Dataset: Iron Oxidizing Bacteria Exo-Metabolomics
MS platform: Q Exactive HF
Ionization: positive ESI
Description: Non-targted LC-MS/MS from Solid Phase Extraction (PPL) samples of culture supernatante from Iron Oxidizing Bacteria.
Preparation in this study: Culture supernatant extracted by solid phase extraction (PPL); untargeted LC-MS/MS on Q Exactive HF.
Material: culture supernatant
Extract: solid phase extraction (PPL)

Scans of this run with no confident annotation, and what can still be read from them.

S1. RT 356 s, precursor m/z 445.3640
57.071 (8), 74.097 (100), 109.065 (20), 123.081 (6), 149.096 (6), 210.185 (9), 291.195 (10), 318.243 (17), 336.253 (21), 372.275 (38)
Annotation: Ranked ion formulas (unconfirmed): C24H49N2O5+ (score 0.52, explains 53%). Assuming C24H49N2O5+: peaks explained: 372.275 C20H38NO5+, 210.185 C13H24NO+, 149.096 C10H13O+, 123.081 C8H11O+, 109.065 C7H9O+, 74.097 C4H12N+, 57.071 C4H9+.

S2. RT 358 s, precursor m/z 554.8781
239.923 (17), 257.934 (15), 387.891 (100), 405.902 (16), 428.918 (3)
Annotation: Likely inorganic or metal-containing ion. Estimated probability 0.80.

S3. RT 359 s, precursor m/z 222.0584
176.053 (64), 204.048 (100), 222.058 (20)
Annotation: Likely formula C11H11NO2S ([M+H]+, ion C11H12NO2S+). Estimated probability 0.89.
Peaks: 222.058 precursor | 204.048 C11H10NOS+ (loss of H2O) | 176.053 C10H10NS+ (loss of CH2O2)

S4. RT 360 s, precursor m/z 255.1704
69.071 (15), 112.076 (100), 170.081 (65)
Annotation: Best ion formula, uncertain: C13H23N2O3+. Estimated probability 0.65.
Ranked candidates for C13H22N2O3 [M+H]+: O=C(COC(=O)N1CCCCC1)N1CCCCC1 (in silico) 0.16 | not listed 0.84
Peaks: 170.081 C8H12NO3+ (loss of C5H11N) | 112.076 C6H10NO+ | 69.071 C5H9+

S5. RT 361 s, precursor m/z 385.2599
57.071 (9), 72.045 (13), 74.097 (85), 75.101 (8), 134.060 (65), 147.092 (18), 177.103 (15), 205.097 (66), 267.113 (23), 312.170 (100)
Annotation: Small ions: 134.060 C8H8NO+, 74.097 C4H12N+, 72.045 C3H6NO+.

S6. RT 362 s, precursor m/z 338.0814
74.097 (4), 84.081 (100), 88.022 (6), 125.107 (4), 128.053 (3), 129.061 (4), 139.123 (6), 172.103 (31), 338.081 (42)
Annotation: Small ions: 84.081 C5H10N+.

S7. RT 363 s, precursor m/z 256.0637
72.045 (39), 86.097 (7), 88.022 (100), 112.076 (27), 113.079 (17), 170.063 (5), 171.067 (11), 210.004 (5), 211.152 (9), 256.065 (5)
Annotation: Best ion formula, uncertain: C11H14NO4S+. This spectrum alone may not be enough to confirm it. Estimated probability 0.54.
Peaks: 256.065 precursor | 170.063 C8H12NOS+ (loss of C3H2O3) | 112.076 C6H10NO+ | 88.022 C3H6NS+ | 72.045 C3H6NO+

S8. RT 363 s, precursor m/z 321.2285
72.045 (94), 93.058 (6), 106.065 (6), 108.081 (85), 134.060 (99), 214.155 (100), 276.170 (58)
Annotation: Neutral losses: C2H7N to 276.170. Small ions: 134.060 C8H8NO+, 108.081 C7H10N+, 106.065 C7H8N+, 72.045 C3H6NO+.

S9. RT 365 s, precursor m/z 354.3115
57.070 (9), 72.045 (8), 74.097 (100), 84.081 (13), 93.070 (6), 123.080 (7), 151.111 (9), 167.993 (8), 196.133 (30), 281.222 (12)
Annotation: Small ions: 93.070 C7H9+, 84.081 C5H10N+, 74.097 C4H12N+, 72.045 C3H6NO+, 57.070 C4H9+.

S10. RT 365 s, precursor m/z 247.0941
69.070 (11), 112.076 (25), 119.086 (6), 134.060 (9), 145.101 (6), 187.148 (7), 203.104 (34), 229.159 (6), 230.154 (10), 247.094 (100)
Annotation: Neutral losses: CO2 to 203.104. Small ions: 119.086 C9H11+, 112.076 C6H10NO+, 69.070 C5H9+.

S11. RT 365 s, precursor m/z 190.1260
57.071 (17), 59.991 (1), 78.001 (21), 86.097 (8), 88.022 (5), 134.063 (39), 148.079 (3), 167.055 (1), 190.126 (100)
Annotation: Likely formula C9H19NOS ([M+H]+, ion C9H20NOS+). Estimated probability 0.87.
Peaks: 190.126 precursor | 148.079 C6H14NOS+ (loss of C3H6) | 134.063 C5H12NOS+ (loss of C4H8) | 88.022 C3H6NS+ | 86.097 C5H12N+ | 78.001 CH4NOS+ | 57.071 C4H9+

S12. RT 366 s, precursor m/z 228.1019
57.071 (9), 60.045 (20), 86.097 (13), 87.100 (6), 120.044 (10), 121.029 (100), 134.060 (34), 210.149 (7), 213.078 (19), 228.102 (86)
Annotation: Likely formula C14H13NO2 ([M+H]+, ion C14H14NO2+). Estimated probability 0.84.
Peaks: 228.102 precursor | 213.078 C13H11NO2+• | 134.060 C8H8NO+ (loss of C6H6O) | 121.029 C7H5O2+ | 120.044 C7H6NO+ | 60.045 C2H6NO+ | 57.071 C4H9+

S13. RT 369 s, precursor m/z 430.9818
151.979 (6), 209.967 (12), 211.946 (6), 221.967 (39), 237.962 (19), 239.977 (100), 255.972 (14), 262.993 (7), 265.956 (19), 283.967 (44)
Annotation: Likely inorganic or metal-containing ion. Estimated probability 0.80.

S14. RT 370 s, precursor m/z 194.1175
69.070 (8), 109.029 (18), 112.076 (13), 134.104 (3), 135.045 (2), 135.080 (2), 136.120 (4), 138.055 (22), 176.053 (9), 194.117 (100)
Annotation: Likely formula C11H15NO2 ([M+H]+, ion C11H16NO2+). Estimated probability 0.85.
Peaks: 194.117 precursor | 138.055 C7H8NO2+ (loss of C4H8) | 135.080 C9H11O+ (loss of C2H5NO) | 135.045 C8H7O2+ (loss of C3H9N) | 112.076 C6H10NO+ (loss of C5H6O) | 109.029 C6H5O2+ (loss of C5H11N) | 69.070 C5H9+

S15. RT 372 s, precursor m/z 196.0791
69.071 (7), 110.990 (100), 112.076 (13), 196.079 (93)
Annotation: Tentatively piperidin-1-yl(thiophen-2-yl)methanone, O=C(c1cccs1)N1CCCCC1 (C10H13NOS, [M+H]+). Estimated probability 0.63.
Ranked candidates for C10H13NOS [M+H]+: piperidin-1-yl(thiophen-2-yl)methanone, O=C(c1cccs1)N1CCCCC1 0.63 | not listed 0.37
Peaks: 196.079 precursor | 112.076 C6H10NO+ (loss of C4H4S) | 110.990 C5H3OS+ (loss of C5H11N) | 69.071 C5H9+

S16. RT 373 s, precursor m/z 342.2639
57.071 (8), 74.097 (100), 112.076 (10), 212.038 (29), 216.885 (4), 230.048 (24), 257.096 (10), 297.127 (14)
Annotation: Ranked ion formulas (unconfirmed): C19H36NO4+ (score 0.61, explains 39%). Assuming C19H36NO4+: assigned ions: 112.076 C6H10NO+, 74.097 C4H12N+, 57.071 C4H9+.

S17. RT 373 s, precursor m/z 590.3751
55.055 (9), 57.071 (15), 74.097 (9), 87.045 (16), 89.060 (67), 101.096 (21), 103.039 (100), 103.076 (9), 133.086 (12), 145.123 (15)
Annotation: Tentatively CCCCOCCOCCOCCOCCOCCOCCOCCOCCOCCOCCOCC(=O)O (C26H52O13, [M+NH4]+). Class: Carboxylic acids and derivatives. Estimated probability 0.68.
Ranked candidates for C26H52O13 [M+NH4]+: CCCCOCCOCCOCCOCCOCCOCCOCCOCCOCCOCCOCC(=O)O 0.68 | not listed 0.32
Peaks: 145.123 C8H17O2+ | 133.086 C6H13O3+ | 103.076 C5H11O2+ | 103.039 C4H7O3+ | 101.096 C6H13O+ | 89.060 C4H9O2+ | 87.045 C4H7O2+ | 57.071 C4H9+ | 55.055 C4H7+

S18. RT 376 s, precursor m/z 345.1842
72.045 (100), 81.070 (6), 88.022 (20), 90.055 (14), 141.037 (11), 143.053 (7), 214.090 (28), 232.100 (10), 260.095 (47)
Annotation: Best ion formula, uncertain: C16H29N2O4S+. Estimated probability 0.62.
Peaks: 260.095 C11H18NO4S+ (loss of C5H11N) | 232.100 C10H18NO3S+ | 214.090 C10H16NO2S+ | 143.053 C7H11OS+ | 141.037 C7H9OS+ | 90.055 C3H8NO2+ | 88.022 C3H6NS+ | 81.070 C6H9+ | 72.045 C3H6NO+

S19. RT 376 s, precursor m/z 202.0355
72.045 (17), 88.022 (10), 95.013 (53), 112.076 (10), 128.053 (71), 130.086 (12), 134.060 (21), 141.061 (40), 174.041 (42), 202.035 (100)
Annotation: Neutral losses: CO to 174.041. Small ions: 174.041 C6H8NO5+, 95.013 C5H3O2+, 72.045 C3H6NO+.

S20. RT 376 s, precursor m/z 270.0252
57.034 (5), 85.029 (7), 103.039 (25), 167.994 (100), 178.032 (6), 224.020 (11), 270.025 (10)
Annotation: Likely formula C11H11NO3S2 ([M+H]+, ion C11H12NO3S2+). Class: Benzothiazoles. Estimated probability 0.83.
Ranked candidates for C11H11NO3S2 [M+H]+: O=C(O)C(O)CCSc1nc2ccccc2s1 (in silico) 0.13 | 4-(1,3-benzothiazol-2-ylsulfanyl)-3-hydroxybutanoic acid, O=C(O)CC(O)CSc1nc2ccccc2s1 0.11 | not listed 0.76
Peaks: 270.025 precursor | 224.020 C10H10NOS2+ (loss of CH2O2) | 178.032 C9H8NOS+ (loss of C2H4O2S) | 167.994 C7H6NS2+ | 103.039 C4H7O3+ | 85.029 C4H5O2+ | 57.034 C3H5O+

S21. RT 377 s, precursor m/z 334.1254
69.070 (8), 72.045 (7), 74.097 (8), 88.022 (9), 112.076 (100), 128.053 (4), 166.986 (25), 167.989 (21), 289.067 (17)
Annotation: Small ions: 112.076 C6H10NO+, 74.097 C4H12N+, 72.045 C3H6NO+, 69.070 C5H9+. Ranked ion formulas (unconfirmed): C13H24N3O3S2+ (score 0.12, explains 62%).

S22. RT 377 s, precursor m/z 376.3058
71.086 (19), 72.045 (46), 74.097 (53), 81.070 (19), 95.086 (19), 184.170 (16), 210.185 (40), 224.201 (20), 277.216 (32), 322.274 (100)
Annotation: Likely formula C20H41NO5 ([M+H]+, ion C20H42NO5+). Estimated probability 0.84.
Peaks: 322.274 C20H36NO2+ (loss of 3 H2O) | 277.216 C18H29O2+ (loss of C2H13NO3) | 184.170 C11H22NO+ | 95.086 C7H11+ | 81.070 C6H9+ | 74.097 C4H12N+ | 72.045 C3H6NO+ | 71.086 C5H11+

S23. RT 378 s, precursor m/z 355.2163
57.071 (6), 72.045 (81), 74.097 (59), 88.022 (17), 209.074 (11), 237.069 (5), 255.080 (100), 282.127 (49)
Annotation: Small ions: 74.097 C4H12N+, 72.045 C3H6NO+.

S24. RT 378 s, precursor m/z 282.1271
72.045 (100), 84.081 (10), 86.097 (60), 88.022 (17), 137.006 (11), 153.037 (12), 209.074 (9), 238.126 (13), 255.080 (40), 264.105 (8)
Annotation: Small ions: 86.097 C5H12N+, 84.081 C5H10N+, 72.045 C3H6NO+.

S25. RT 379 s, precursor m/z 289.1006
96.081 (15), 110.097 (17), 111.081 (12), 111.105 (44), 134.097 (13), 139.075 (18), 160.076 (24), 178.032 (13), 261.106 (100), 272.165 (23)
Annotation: Neutral losses: CO to 261.106. Ranked ion formulas (unconfirmed): C15H17N2O2S+ (score 0.75, explains 88%); C9H18N2NaO7+ (score 0.12, explains 81%). Top candidate: [M+H]+ of C15H16N2O2S. Assuming C15H17N2O2S+: peaks explained: 261.106 C14H17N2OS+, 178.032 C9H8NOS+, 160.076 C10H10NO+, 139.075 C8H11O2+, 134.097 C9H12N+, 111.081 C7H11O+, 110.097 C7H12N+, 96.081 C6H10N+.

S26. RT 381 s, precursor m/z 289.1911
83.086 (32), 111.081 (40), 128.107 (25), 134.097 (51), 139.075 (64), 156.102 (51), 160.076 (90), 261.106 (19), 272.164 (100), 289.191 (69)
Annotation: Likely formula C17H24N2O2 ([M+H]+, ion C17H25N2O2+). Estimated probability 0.85.
Peaks: 289.191 precursor | 272.164 C17H22NO2+ (loss of NH3) | 160.076 C10H10NO+ | 156.102 C8H14NO2+ | 139.075 C8H11O2+ | 134.097 C9H12N+ | 128.107 C7H14NO+ | 111.081 C7H11O+ | 83.086 C6H11+

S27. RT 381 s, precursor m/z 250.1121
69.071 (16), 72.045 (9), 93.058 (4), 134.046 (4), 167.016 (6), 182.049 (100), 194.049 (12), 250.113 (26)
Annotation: Tentatively N-(3-methylbut-2-enyl)-2-methylsulfanyl-7H-purin-6-amine, CSc1nc(NCC=C(C)C)c2[nH]cnc2n1 (C11H15N5S, [M+H]+). Estimated probability 0.60.
Ranked candidates for C11H15N5S [M+H]+: N-(3-methylbut-2-enyl)-2-methylsulfanyl-7H-purin-6-amine, CSc1nc(NCC=C(C)C)c2[nH]cnc2n1 0.60 | not listed 0.40
Peaks: 250.113 precursor | 194.049 C7H8N5S+ (loss of C4H8) | 182.049 C6H8N5S+ (loss of C5H8) | 134.046 C5H4N5+ | 69.071 C5H9+

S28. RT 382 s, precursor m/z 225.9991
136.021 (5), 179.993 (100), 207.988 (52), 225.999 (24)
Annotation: Likely 2-(1,3-benzothiazol-2-ylsulfanyl)acetic acid, O=C(O)CSc1nc2ccccc2s1 (C9H7NO2S2, [M+H]+). Estimated probability 0.79.
Ranked candidates for C9H7NO2S2 [M+H]+: 2-(1,3-benzothiazol-2-ylsulfanyl)acetic acid, O=C(O)CSc1nc2ccccc2s1 0.79 | not listed 0.21
Peaks: 225.999 precursor | 207.988 C9H6NOS2+ (loss of H2O) | 179.993 C8H6NS2+ (loss of CH2O2) | 136.021 C7H6NS+ (loss of C2H2O2S)

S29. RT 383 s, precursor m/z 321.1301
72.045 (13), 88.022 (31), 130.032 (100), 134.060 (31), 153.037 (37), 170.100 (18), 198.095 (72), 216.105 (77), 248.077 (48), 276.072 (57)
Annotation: Neutral losses: C2H7N to 276.072. Ranked ion formulas (unconfirmed): C13H25N2O3S2+ (score 0.55, explains 88%). Top candidate: [M+H]+ of C13H24N2O3S2. Assuming C13H25N2O3S2+: fragment formulas: 276.072 C11H18NO3S2+, 248.077 C10H18NO2S2+, 216.105 C10H18NO2S+, 198.095 C10H16NOS+, 170.100 C9H16NS+, 153.037 C8H9OS+, 134.060 C8H8NO+, 130.032 C5H8NOS+, 88.022 C3H6NS+, 72.045 C3H6NO+.

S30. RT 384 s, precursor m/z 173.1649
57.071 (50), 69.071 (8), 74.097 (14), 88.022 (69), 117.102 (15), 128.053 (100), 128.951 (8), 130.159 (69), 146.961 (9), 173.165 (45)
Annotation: Likely formula C9H20N2O ([M+H]+, ion C9H21N2O+).

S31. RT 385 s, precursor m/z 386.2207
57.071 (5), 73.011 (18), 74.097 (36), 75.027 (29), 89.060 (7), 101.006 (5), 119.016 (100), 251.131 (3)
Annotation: Small ions: 89.060 C4H9O2+, 74.097 C4H12N+. Ranked ion formulas (unconfirmed): C16H36NO7S+ (score 0.20, explains 77%).

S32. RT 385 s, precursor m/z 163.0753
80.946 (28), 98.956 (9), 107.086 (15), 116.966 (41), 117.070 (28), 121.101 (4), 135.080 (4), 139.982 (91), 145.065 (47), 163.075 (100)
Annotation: The ion is C10H11O2+. This scan alone may not settle the call.

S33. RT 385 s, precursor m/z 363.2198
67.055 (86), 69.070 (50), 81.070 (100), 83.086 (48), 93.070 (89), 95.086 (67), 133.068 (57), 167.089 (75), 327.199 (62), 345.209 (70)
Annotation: Best ion formula, uncertain: C18H35O5S+. Estimated probability 0.59.
Peaks: 167.089 C10H15S+ | 133.068 C6H13OS+ | 95.086 C7H11+ | 93.070 C7H9+ | 83.086 C6H11+ | 81.070 C6H9+ | 69.070 C5H9+ | 67.055 C5H7+

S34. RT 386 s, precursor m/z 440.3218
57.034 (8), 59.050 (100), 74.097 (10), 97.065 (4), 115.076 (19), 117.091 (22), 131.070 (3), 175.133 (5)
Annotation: Best ion formula, uncertain: C21H46NO8+. Estimated probability 0.61.
Peaks: 175.133 C9H19O3+ | 117.091 C6H13O2+ | 115.076 C6H11O2+ | 59.050 C3H7O+ | 57.034 C3H5O+
